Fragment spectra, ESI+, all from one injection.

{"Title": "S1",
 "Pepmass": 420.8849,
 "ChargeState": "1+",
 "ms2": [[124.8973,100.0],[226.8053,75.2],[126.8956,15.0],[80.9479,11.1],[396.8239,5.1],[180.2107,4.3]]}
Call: Reads as inorganic or metal-containing ion. Confidence 0.65. Elutes at 0.6 min.

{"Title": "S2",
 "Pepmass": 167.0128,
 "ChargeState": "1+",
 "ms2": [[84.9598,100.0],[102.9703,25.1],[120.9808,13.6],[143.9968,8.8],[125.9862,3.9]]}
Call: Reads as inorganic or metal-containing ion. Confidence 0.80. Elutes at 2.6 min.

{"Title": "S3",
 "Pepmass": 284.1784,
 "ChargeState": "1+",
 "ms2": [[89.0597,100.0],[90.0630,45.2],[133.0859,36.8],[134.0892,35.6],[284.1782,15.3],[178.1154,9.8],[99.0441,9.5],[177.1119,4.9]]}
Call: Ion C12H27O7+, likely [M+H]+ of C12H26O7; structure open. The selected precursor is its M+1 isotope peak. Confidence 0.78. Elutes at 2.9 min.

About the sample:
Instrument: Q Exactive
Study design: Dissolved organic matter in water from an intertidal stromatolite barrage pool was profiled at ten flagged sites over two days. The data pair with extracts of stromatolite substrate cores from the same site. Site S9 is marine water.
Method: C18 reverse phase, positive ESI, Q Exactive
Run type: blank
Data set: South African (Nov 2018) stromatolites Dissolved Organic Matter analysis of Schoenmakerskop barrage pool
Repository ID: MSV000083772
